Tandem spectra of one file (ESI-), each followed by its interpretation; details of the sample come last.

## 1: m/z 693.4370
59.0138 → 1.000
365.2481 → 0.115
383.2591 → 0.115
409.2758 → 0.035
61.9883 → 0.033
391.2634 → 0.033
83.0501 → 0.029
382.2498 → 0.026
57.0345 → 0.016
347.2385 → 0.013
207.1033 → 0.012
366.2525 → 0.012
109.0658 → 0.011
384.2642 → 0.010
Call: Ion formula probably C42H61O8-. (p = 0.67). Collision energy 27.5.
Peak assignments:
- 383.2591: C25H35O3-
- 59.0138: C2H3O2-

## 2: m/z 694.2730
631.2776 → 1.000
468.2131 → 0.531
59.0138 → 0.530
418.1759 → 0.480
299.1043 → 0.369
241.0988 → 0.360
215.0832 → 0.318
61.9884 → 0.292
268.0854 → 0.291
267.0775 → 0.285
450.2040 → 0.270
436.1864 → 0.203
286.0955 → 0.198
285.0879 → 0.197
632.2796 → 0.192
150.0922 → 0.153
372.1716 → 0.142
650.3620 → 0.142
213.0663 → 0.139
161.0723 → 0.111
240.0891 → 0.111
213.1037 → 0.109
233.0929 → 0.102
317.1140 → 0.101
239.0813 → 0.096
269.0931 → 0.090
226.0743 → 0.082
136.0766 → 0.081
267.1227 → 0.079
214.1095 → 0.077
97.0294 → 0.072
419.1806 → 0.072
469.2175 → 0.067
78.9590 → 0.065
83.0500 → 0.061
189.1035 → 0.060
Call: By mass alone: 136.0766 C8H10NO-, 97.0294 C5H5O2-, 83.0500 C5H7O-, 59.0138 C2H3O2-. Collision energy 27.5.

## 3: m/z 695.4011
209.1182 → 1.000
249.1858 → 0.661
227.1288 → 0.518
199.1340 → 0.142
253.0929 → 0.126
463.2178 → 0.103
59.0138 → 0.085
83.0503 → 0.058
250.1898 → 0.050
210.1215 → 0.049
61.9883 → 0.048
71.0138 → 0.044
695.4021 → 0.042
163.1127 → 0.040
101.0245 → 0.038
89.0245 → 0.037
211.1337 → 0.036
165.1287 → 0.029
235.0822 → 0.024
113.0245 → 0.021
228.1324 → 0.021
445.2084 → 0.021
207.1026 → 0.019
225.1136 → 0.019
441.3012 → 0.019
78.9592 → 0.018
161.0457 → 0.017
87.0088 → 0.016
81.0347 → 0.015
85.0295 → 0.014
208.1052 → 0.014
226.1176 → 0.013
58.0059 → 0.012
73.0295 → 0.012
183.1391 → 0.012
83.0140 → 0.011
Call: By mass alone: 83.0503 C5H7O-, 59.0138 C2H3O2-. Collision energy 27.5.

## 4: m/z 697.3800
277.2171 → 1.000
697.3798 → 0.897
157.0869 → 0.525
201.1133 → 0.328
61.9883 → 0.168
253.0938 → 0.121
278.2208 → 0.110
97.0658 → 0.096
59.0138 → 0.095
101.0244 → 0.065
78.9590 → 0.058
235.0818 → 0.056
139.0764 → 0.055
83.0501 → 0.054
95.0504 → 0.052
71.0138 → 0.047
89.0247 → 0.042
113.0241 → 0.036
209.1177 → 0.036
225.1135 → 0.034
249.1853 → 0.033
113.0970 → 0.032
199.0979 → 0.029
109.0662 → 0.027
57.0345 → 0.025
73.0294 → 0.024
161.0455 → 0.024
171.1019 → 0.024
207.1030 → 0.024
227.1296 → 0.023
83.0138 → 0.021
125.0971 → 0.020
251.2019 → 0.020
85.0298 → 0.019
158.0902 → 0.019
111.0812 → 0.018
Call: By mass alone: 157.0869 C8H13O3-, 101.0244 C4H5O3-, 97.0658 C6H9O-, 95.0504 C6H7O-, 83.0501 C5H7O-, 59.0138 C2H3O2-. Collision energy 27.5.

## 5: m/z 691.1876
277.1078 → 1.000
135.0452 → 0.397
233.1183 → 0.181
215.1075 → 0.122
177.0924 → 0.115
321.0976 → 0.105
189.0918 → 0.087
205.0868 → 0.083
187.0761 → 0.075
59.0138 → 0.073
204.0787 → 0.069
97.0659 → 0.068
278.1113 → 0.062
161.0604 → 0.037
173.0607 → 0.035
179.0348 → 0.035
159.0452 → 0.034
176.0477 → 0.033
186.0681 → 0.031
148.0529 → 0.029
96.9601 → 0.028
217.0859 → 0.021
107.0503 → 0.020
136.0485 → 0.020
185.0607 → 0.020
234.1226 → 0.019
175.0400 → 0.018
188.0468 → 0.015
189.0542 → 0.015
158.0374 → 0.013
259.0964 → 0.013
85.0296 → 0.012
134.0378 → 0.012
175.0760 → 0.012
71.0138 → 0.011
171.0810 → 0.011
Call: By mass alone: 97.0659 C6H9O-, 59.0138 C2H3O2-. Collision energy 27.5.

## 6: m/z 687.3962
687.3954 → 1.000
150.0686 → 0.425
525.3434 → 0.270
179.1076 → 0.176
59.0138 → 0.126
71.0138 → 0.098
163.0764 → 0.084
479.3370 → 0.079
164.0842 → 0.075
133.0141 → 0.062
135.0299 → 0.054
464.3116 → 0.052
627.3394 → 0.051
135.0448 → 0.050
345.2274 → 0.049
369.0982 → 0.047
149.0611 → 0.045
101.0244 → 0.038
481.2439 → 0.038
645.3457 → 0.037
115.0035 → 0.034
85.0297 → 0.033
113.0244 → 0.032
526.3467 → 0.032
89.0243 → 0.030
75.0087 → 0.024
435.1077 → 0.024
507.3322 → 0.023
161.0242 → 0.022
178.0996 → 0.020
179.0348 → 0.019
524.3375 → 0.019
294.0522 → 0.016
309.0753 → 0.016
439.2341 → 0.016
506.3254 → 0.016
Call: Mass differences fit C6H10O5 to 525.3434. By mass alone: 115.0035 C4H3O4-, 113.0244 C5H5O3-, 101.0244 C4H5O3-, 89.0243 C3H5O3-, 85.0297 C4H5O2-, 75.0087 C2H3O3-, 71.0138 C3H3O2-, 59.0138 C2H3O2-. Collision energy 27.5.

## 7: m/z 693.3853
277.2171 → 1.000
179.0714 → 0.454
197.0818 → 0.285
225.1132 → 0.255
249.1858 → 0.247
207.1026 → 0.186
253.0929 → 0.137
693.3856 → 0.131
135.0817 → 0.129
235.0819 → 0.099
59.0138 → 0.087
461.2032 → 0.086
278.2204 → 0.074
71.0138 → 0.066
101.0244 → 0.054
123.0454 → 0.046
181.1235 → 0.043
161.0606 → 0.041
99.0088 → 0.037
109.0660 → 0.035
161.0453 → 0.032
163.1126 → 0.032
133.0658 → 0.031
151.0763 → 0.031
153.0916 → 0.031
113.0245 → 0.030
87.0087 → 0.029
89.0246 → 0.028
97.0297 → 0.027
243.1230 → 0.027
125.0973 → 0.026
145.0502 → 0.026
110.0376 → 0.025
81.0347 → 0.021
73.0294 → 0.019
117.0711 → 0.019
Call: By mass alone: 135.0817 C9H11O-, 101.0244 C4H5O3-, 71.0138 C3H3O2-, 59.0138 C2H3O2-. Collision energy 27.5.

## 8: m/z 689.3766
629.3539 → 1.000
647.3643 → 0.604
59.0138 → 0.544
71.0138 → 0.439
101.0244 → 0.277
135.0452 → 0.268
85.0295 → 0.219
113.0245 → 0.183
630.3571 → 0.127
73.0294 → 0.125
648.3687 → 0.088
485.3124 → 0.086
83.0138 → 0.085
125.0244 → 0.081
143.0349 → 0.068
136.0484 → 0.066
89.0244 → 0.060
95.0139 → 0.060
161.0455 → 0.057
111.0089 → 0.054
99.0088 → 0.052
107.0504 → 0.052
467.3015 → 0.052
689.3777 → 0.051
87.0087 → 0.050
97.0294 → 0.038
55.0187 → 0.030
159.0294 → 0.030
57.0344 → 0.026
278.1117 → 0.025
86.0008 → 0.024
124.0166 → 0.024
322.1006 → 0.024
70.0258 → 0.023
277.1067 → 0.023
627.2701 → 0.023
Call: Ion formula probably C34H57O14-. (p = 0.63). Collision energy 27.5.
Peak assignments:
- 689.3777: C34H57O14- precursor
- 629.3539: C32H53O12- (loss of C2H4O2)
- 485.3124: C26H45O8-
- 467.3015: C26H43O7-
- 161.0455: C6H9O5-
- 143.0349: C6H7O4-
- 135.0452: C8H7O2-
- 125.0244: C6H5O3-
- 113.0245: C5H5O3-
- 111.0089: C5H3O3-
- 107.0504: C7H7O-
- 101.0244: C4H5O3-
- 99.0088: C4H3O3-
- 95.0139: C5H3O2-
- 89.0244: C3H5O3-
- 87.0087: C3H3O3-
- 85.0295: C4H5O2-
- 83.0138: C4H3O2-
- 73.0294: C3H5O2-
- 71.0138: C3H3O2-
- 59.0138: C2H3O2-

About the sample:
Species named by the depositors: Adiantum capillus-veneris
Acquired on: Q Exactive
Title: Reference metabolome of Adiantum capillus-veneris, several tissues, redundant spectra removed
